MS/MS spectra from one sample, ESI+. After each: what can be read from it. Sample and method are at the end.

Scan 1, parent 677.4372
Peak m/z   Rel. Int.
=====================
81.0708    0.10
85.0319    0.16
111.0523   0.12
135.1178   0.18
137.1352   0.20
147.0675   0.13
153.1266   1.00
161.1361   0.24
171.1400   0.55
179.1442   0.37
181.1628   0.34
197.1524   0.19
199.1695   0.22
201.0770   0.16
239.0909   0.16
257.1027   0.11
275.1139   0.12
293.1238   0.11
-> Tentative composition C42H58N2NaO4+. This ion alone may not settle the call. Confidence 0.53. Retention 312 s.
Fragment ions: 81.0708 = C6H9+; 111.0523 = C3H8N2NaO+; 135.1178 = C10H15+; 179.1442 = C12H19O+; 199.1695 = C12H23O2+; 275.1139 = C16H16N2NaO+; 293.1238 = C16H18N2NaO2+

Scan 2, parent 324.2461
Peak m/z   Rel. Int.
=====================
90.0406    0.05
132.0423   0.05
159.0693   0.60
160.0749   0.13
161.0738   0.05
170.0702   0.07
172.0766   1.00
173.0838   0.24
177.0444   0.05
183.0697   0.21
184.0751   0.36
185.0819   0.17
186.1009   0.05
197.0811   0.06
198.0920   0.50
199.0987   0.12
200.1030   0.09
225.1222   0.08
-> Probably not a sample metabolite as such: calcium adduct ion, CaC17H36N2O+. Confidence 0.70. Retention 307 s.

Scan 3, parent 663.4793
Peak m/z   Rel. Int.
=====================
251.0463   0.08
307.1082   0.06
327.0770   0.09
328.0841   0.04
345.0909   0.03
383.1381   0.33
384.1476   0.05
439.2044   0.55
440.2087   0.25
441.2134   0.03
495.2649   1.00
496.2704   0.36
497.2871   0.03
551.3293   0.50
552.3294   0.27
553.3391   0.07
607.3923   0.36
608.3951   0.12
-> Tentative composition C37H68NaO8+. The call may need more than this one scan. Much of the strong signal is not assigned to this ion. Retention 407 s.

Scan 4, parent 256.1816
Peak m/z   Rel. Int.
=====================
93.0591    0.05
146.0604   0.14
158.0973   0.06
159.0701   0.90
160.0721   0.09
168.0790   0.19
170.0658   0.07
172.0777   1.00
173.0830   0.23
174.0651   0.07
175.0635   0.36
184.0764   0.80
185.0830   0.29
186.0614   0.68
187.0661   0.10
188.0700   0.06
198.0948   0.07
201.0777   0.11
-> Probably not a sample metabolite as such: calcium adduct ion, CaC12H28N2O+. A better scan would help confirm this. Confidence 0.68. Retention 251 s.

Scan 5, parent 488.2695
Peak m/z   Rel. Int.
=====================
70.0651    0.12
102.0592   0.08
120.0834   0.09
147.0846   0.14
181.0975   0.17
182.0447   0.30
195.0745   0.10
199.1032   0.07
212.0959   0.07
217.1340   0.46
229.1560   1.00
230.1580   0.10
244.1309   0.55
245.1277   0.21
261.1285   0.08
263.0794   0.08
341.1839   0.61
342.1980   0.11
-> Tentative composition C21H38N5O8+. The call may need more than this one scan. Confidence 0.68. Retention 115 s.
Fragment ions: 70.0651 = C4H8N+; 181.0975 = C9H13N2O2+; 199.1032 = C4H15N4O5+; 217.1340 = C13H17N2O+; 245.1277 = C14H17N2O2+; 342.1980 = C11H28N5O7+

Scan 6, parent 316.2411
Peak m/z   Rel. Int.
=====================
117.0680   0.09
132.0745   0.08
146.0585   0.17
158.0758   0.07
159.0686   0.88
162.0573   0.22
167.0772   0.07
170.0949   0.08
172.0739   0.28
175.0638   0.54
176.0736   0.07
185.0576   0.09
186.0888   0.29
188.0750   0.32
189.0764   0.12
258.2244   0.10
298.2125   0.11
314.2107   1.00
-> Probably not a sample metabolite as such: calcium adduct ion, CaC15H36N2O2+. Confidence 0.79. Retention 312 s.

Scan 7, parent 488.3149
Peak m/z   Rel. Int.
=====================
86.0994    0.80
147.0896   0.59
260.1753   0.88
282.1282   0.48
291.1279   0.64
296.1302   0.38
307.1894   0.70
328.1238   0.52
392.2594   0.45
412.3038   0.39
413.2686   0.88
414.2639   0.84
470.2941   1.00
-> Tentative composition C25H47NO6P+. The call may need more than this one scan. Retention 214 s.

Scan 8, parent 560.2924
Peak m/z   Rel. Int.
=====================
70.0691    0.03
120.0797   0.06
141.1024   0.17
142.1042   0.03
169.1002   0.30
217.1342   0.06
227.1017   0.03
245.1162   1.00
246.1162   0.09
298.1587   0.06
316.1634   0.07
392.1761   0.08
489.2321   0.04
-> C24H42N5O10+; most likely C24H41N5O10 as [M+H]+. No structure assigned. A better scan would help confirm this. Confidence 0.79. Retention 138 s.
Candidates for C24H41N5O10 [M+H]+, with the chance of each: CCC(C)C(NC(=O)C(CCC(=O)O)NC(=O)C(N)C(C)O)C(=O)N1CCCC1C(=O)NC(C(=O)O)C(C)O (in silico) (9%); CC(C)CC(NC(=O)C(CCC(=O)O)NC(=O)C(N)C(C)O)C(=O)N1CCCC1C(=O)NC(C(=O)O)C(C)O (in silico) (5%); not listed (86%)
Fragment ions: 120.0797 = C8H10N+; 141.1024 = C7H13N2O+; 169.1002 = C13H13+; 217.1342 = C13H17N2O+; 245.1162 = C15H17O3+; 392.1761 = C14H26N5O8+; 489.2321 = C24H33N4O7+

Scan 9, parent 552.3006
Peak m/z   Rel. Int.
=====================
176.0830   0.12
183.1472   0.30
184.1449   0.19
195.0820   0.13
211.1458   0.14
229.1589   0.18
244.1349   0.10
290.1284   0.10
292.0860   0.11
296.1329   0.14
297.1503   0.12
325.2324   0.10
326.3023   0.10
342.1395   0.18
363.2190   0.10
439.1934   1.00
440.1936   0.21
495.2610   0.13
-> Tentative composition C26H42N5O8+. The call may need more than this one scan. Confidence 0.62. Retention 173 s.
Fragment ions: 176.0830 = C9H10N3O+; 184.1449 = C9H18N3O+; 195.0820 = C14H11O+; 229.1589 = C16H21O+; 244.1349 = C15H18NO2+; 297.1503 = C19H21O3+; 325.2324 = C14H33N2O6+; 342.1395 = C13H20N5O6+

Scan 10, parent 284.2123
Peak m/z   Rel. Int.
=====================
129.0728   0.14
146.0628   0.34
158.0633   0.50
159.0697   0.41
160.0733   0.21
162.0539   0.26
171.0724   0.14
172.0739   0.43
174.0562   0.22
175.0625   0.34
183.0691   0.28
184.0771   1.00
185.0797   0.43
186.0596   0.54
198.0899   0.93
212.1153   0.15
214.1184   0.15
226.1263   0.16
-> Probably not a sample metabolite as such: calcium adduct ion, CaC14H32N2O+. Confidence 0.91. Retention 262 s.

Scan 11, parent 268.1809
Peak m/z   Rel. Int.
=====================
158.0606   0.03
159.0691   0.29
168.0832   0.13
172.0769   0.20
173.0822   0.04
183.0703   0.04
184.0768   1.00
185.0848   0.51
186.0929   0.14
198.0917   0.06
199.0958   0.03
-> Probably not a sample metabolite as such: calcium adduct ion, CaC13H28N2O+. Confidence 0.77. Retention 255 s.

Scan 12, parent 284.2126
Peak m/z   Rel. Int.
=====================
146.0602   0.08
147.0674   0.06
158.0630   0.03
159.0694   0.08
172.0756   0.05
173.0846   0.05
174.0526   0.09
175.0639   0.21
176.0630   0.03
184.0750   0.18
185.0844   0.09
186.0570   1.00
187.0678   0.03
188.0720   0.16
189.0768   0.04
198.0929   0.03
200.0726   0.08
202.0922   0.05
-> Probably not a sample metabolite as such: calcium adduct ion, CaC14H32N2O+. A better scan would help confirm this. Confidence 0.79. Retention 282 s.

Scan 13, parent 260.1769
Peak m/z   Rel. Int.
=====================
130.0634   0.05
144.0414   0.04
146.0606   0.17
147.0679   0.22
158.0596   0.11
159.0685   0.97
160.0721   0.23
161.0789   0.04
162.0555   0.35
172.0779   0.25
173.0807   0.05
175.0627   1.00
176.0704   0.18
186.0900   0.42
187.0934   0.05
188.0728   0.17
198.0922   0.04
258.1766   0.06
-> Tentative composition C15H22N3O+. The call may need more than this one scan. Retention 228 s.

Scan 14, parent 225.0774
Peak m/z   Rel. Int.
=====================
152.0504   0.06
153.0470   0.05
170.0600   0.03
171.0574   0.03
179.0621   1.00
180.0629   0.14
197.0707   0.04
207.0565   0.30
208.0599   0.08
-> Tentative composition C12H9N4O+. Retention 203 s.

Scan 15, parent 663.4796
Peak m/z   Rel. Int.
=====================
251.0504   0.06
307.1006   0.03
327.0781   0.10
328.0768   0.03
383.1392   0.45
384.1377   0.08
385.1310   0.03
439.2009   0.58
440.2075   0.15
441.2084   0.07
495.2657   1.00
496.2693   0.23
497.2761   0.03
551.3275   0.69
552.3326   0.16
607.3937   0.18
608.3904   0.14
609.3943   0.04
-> Tentative composition C37H68NaO8+. The call may need more than this one scan. Much of the strong signal is not assigned to this ion. Retention 513 s.

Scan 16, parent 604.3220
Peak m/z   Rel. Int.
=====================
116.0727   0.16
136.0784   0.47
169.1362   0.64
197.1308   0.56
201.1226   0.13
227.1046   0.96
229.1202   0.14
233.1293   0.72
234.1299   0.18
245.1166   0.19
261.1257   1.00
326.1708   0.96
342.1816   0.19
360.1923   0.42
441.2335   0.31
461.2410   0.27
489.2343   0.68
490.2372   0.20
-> [M+H]+ of C29H42N6O8; a weak lead is CC(C)C(N)C(=O)N1CCCC1C(=O)NC(Cc1ccc(O)cc1)C(=O)N1CCCC1C(=O)NC(CCC(N)=O)C(=O)O or something close to it. Class: Polypeptides. What was isolated is the M+1 isotope of that ion. Confidence 0.69. Retention 137 s.

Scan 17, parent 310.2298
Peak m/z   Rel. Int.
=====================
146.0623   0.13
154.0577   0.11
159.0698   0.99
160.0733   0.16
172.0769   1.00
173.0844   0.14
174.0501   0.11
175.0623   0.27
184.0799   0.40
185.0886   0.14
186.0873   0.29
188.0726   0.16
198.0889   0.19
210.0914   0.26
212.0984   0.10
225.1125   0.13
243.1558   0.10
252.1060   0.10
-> Probably not a sample metabolite as such: calcium adduct ion, CaC16H34N2O+. Confidence 0.59. Retention 301 s.

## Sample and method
Organism or sample type: Pseudomonas aeruginosa
Acquired on: microTOF LC
Genotype: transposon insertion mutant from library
Extract: ethyl acetate/methanol
Strain: PA14
Project: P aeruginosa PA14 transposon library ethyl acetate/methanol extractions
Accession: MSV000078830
